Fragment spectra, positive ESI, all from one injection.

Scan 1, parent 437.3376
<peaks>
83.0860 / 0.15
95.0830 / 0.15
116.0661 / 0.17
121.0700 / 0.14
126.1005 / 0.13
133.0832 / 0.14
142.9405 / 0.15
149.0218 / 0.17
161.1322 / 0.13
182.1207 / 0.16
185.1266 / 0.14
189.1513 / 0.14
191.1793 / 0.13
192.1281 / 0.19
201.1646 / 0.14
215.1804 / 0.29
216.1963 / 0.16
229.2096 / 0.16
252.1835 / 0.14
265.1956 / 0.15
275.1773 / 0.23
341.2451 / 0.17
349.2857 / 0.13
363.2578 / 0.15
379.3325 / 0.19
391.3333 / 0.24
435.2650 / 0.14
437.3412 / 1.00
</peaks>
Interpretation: Tentative composition C30H45O2+. This scan alone may not settle the call. Much of the strong signal is not assigned to this ion. tR 5.9 min.

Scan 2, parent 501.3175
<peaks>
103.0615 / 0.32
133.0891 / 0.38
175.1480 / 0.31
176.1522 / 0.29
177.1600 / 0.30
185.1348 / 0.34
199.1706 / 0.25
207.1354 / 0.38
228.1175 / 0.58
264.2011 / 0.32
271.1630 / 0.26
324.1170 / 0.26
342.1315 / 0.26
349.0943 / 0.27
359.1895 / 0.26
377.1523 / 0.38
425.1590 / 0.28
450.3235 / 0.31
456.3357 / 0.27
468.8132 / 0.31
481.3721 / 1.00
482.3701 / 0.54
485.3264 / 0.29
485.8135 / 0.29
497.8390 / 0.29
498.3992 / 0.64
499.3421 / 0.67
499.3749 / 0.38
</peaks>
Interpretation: Tentative composition C30H45O6+. This scan alone may not settle the call. Much of the strong signal is not assigned to this ion. tR 5.9 min.

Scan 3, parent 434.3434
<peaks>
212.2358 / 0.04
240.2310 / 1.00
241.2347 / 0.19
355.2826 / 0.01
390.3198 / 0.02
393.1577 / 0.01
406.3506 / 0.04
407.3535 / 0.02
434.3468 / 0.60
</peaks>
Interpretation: C23H48NO6+; most likely C23H47NO6 as [M+H]+. No structure assigned. tR 6.0 min.
Annotated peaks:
  212.2358 C14H30N+
  240.2310 C15H30NO+
  406.3506 C22H48NO5+ (CO lost)
  434.3468 C23H48NO6+ precursor
Ranked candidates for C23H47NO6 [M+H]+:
  CCCCCCCCCCCCN(C=O)CCOCCOCCOCCOCCO (in silico) (23%)
  something else (77%)

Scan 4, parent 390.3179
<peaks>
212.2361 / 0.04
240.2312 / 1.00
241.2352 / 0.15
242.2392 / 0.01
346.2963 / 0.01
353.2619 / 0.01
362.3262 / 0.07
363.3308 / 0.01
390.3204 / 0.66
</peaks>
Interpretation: C21H44NO5+; most likely C21H43NO5 as [M+H]+. No structure assigned. tR 6.0 min.
Annotated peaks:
  212.2361 C14H30N+
  240.2312 C15H30NO+
  362.3262 C20H44NO4+ (CO lost)
  390.3204 C21H44NO5+ precursor
Ranked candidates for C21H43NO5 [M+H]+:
  CCCCCCCCCCCCN(C=O)CCOCCOCCOCCO (in silico) (23%)
  something else (77%)

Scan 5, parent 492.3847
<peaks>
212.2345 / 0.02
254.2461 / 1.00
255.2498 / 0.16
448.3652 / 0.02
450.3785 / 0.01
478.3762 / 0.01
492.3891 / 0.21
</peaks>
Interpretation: Tentative composition C26H54NO7+. tR 6.1 min.
Annotated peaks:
  254.2461 C16H32NO+
  492.3891 C26H54NO7+ precursor

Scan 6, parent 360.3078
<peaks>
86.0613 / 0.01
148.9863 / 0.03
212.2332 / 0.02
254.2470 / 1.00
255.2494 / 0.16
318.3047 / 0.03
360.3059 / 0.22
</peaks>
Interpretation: C20H42NO4+; most likely C20H41NO4 as [M+H]+. No structure assigned. tR 6.1 min.
Annotated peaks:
  254.2470 C16H32NO+
Ranked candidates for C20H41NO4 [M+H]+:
  CCCCCCCCCCCCCC(=O)NCCOCCOCCO (in silico) (16%)
  something else (84%)

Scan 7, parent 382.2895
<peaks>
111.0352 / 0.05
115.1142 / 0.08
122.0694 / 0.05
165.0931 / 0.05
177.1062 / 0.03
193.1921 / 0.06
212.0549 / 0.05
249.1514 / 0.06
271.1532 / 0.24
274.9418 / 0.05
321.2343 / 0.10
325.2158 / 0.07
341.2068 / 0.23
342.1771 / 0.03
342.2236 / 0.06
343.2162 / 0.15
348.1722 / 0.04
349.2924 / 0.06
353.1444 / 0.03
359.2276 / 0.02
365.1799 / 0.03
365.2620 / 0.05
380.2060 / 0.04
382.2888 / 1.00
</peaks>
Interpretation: Tentative composition C20H41NNaO4+. This ion alone may not settle the call. tR 6.1 min.

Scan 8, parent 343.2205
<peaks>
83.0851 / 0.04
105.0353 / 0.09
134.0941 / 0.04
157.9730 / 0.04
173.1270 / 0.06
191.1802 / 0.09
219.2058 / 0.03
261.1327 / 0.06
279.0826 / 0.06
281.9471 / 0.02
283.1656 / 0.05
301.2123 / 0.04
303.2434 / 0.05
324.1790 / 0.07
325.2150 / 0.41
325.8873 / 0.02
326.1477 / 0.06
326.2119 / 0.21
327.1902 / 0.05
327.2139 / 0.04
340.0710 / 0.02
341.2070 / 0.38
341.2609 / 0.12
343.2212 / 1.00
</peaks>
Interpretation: Tentative composition C20H32NaO3+. This scan alone may not settle the call. tR 6.1 min.

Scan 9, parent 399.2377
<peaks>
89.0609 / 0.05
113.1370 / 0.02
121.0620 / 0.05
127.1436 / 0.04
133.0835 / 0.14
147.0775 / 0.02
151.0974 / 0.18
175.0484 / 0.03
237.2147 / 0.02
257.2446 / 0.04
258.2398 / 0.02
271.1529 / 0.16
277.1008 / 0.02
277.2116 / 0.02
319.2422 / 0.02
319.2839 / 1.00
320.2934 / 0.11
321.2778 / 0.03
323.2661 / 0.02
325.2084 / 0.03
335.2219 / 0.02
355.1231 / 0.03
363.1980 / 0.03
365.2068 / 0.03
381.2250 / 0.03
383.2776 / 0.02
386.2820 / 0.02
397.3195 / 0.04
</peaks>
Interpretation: Tentative composition C18H39O7S+. This scan alone may not settle the call. tR 6.1 min.
Annotated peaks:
  89.0609 C4H9O2+
  151.0974 C6H15O4+
  319.2839 C18H39O4+ (SO3 lost)
Ranked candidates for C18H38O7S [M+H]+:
  2-[2-(2-dodecoxyethoxy)ethoxy]ethyl hydrogen sulfate, CCCCCCCCCCCCOCCOCCOCCOS(=O)(=O)O (29%)
  something else (71%)

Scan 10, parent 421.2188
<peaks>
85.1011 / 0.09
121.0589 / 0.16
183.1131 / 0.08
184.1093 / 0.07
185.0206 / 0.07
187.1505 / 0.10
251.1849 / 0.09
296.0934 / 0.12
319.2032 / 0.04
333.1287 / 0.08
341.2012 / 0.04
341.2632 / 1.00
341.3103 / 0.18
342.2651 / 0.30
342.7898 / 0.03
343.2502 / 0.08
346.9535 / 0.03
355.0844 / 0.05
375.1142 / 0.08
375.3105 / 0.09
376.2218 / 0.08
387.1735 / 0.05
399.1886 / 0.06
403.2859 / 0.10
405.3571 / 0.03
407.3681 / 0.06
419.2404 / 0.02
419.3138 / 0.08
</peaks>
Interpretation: C18H38NaO7S+; most likely C18H38O7S as [M+Na]+. No structure assigned. This scan alone may not settle the call. tR 6.1 min.
Annotated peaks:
  85.1011 C6H13+
  187.1505 C11H23S+
  341.2632 C18H38NaO4+ (SO3 lost)
Ranked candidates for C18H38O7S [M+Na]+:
  2-[2-(2-dodecoxyethoxy)ethoxy]ethyl hydrogen sulfate, CCCCCCCCCCCCOCCOCCOCCOS(=O)(=O)O (33%)
  something else (67%)

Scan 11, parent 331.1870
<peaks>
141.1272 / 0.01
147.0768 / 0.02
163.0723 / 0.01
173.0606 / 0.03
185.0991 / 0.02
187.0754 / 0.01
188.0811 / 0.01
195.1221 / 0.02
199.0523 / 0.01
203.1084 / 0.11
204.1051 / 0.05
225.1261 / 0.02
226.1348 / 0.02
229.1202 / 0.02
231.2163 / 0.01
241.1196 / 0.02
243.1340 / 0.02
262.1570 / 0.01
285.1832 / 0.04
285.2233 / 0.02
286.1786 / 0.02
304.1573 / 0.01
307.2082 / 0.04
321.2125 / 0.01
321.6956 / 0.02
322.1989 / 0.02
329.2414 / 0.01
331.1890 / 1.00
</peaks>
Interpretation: Tentative composition C20H27O4+. tR 6.2 min.

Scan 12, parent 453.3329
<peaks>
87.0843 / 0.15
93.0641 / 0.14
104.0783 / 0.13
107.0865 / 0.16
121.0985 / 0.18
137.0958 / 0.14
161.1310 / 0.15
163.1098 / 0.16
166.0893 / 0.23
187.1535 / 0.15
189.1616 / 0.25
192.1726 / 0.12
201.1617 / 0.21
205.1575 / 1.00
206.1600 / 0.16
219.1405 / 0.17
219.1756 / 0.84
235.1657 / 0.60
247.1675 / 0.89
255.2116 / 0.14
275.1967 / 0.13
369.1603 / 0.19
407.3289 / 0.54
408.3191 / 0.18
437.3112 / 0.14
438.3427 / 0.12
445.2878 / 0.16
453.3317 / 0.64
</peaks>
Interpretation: Tentative composition C30H45O3+. tR 6.2 min.
Annotated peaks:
  107.0865 C8H11+
  137.0958 C9H13O+
  161.1310 C12H17+
  163.1098 C11H15O+
  189.1616 C14H21+
  201.1617 C15H21+
  205.1575 C14H21O+
  219.1756 C15H23O+
  247.1675 C16H23O2+
  255.2116 C19H27+
  407.3289 C29H43O+ (CH2O2 lost)
  453.3317 C30H45O3+ precursor

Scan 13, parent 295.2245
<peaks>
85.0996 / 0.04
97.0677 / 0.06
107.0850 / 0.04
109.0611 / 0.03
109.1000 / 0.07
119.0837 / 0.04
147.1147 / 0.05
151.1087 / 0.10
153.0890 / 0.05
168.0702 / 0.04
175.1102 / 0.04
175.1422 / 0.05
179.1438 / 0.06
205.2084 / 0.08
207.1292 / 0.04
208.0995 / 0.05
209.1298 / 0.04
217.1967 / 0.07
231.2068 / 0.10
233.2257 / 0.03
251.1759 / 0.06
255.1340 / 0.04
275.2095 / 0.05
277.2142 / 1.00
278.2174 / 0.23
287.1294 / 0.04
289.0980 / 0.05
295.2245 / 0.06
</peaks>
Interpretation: C18H31O3+; most likely C18H30O3 as [M+H]+. No structure assigned. tR 6.2 min.
Annotated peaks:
  109.1000 C8H13+
  119.0837 C9H11+
  153.0890 C9H13O2+
  179.1438 C12H19O+
  217.1967 C16H25+ (C2H6O3 lost)
  277.2142 C18H29O2+ (H2O lost)
  295.2245 C18H31O3+ precursor

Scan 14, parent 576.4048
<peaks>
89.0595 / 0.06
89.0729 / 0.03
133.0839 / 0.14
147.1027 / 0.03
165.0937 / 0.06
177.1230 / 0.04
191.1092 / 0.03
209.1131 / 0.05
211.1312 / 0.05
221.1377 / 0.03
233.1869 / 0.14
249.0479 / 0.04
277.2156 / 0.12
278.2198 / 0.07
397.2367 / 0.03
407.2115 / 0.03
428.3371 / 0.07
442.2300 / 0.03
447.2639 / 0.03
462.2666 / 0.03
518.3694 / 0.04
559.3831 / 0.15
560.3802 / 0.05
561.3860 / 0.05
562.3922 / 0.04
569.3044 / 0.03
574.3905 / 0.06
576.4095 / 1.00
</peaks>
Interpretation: Tentative composition C30H58NO9+. This spectrum alone may not be enough to confirm it. tR 6.2 min.
Annotated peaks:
  89.0595 C4H9O2+
  133.0839 C6H13O3+
  147.1027 C7H15O3+
  211.1312 C12H19O3+
  221.1377 C10H21O5+
  277.2156 C18H29O2+
  428.3371 C24H46NO5+
  462.2666 C22H40NO9+
  518.3694 C27H52NO8+ (C3H6O lost)
  559.3831 C30H55O9+ (NH3 lost)
  560.3802 C29H54NO9+ (CH4 lost)
  562.3922 C29H56NO9+ (CH2 lost)
  576.4095 C30H58NO9+ precursor

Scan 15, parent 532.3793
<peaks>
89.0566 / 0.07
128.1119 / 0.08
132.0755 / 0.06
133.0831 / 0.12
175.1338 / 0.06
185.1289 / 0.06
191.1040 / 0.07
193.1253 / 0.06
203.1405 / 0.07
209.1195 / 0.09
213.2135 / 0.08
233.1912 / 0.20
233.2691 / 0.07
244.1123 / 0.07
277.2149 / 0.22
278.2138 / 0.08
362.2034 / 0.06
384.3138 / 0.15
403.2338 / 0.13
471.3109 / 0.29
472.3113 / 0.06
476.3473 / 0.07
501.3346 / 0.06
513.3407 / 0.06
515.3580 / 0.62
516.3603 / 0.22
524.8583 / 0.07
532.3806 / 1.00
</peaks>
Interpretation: Tentative composition C28H54NO8+. This spectrum alone may not be enough to confirm it. tR 6.2 min.
Annotated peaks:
  175.1338 C9H19O3+
  203.1405 C14H19O+
  233.1912 C16H25O+
  277.2149 C18H29O2+
  278.2138 C17H28NO2+
  384.3138 C22H42NO4+
  403.2338 C20H35O8+
  515.3580 C28H51O8+ (NH3 lost)
  532.3806 C28H54NO8+ precursor

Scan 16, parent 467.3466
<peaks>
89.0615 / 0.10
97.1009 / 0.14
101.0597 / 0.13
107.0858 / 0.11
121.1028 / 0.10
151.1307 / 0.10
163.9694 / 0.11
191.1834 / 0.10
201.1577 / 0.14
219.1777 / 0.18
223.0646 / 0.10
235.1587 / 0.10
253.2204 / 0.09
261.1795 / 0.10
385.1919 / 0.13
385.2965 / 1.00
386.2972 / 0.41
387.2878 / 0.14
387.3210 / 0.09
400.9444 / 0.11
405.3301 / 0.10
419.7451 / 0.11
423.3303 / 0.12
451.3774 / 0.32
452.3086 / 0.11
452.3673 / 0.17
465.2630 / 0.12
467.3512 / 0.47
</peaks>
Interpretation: Tentative composition C31H47O3+. This scan alone may not settle the call. Much of the strong signal is not assigned to this ion. tR 6.2 min.

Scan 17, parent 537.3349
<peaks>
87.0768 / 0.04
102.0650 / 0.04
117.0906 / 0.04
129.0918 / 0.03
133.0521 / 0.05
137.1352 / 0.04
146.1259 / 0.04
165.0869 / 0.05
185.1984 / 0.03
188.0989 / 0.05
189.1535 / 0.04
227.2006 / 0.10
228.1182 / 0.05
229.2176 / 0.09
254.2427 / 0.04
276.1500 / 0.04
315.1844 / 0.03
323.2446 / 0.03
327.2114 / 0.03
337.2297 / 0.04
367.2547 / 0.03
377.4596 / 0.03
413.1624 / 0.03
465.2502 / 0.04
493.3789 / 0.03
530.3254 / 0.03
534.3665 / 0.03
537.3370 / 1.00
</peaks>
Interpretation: Not annotated. tR 6.2 min.

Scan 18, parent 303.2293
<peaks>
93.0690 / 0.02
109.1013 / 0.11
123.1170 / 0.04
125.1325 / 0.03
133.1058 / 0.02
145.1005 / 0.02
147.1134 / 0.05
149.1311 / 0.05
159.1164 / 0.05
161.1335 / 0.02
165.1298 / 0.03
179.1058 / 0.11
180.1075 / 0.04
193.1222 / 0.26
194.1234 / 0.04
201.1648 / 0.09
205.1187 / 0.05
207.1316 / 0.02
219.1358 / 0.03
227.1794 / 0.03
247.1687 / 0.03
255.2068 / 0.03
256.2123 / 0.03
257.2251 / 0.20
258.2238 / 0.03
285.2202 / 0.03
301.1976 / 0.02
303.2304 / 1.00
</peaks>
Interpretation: Tentative composition C20H31O2+. tR 6.2 min.
Annotated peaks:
  93.0690 C7H9+
  109.1013 C8H13+
  123.1170 C9H15+
  125.1325 C9H17+
  145.1005 C11H13+
  149.1311 C11H17+
  159.1164 C12H15+
  161.1335 C12H17+
  179.1058 C11H15O2+
  193.1222 C12H17O2+
  201.1648 C15H21+
  219.1358 C14H19O2+ (C6H12 lost)
  227.1794 C17H23+ (C3H8O2 lost)
  247.1687 C16H23O2+ (C4H8 lost)
  257.2251 C19H29+ (CH2O2 lost)
  285.2202 C20H29O+ (H2O lost)
  303.2304 C20H31O2+ precursor

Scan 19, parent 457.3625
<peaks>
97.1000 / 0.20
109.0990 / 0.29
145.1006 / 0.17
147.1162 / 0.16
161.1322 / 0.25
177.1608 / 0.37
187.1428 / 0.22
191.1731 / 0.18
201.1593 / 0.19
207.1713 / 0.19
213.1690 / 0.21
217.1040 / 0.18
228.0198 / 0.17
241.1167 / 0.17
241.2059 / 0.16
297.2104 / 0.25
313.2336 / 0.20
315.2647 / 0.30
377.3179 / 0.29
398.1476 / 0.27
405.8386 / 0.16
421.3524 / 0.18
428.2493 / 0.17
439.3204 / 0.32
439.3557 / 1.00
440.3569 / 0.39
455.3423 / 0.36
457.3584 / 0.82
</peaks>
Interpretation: Tentative formulas, best first: C25H49N2O5+, score 0.72. The first would be C25H48N2O5 as [M+H]+. If C25H49N2O5+: assigned ions: 439.3557 C25H47N2O4+, 377.3179 C23H41N2O2+, 313.2336 C18H33O4+, 241.1167 C11H17N2O4+, 207.1713 C9H23N2O3+, 201.1593 C10H21N2O2+, 191.1731 C9H23N2O2+, 187.1428 C9H19N2O2+, 177.1608 C8H21N2O2+, 161.1322 C12H17+, 147.1162 C11H15+, 145.1006 C11H13+, 97.1000 C7H13+. tR 6.3 min.

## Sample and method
Organism or sample type: Homo sapiens
MS platform: maXis
Preparation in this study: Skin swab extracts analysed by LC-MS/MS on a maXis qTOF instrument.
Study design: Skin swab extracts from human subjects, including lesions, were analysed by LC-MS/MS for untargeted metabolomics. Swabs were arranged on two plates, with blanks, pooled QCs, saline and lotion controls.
Sample metadata: material: skin swab extract
Study: skin swabs
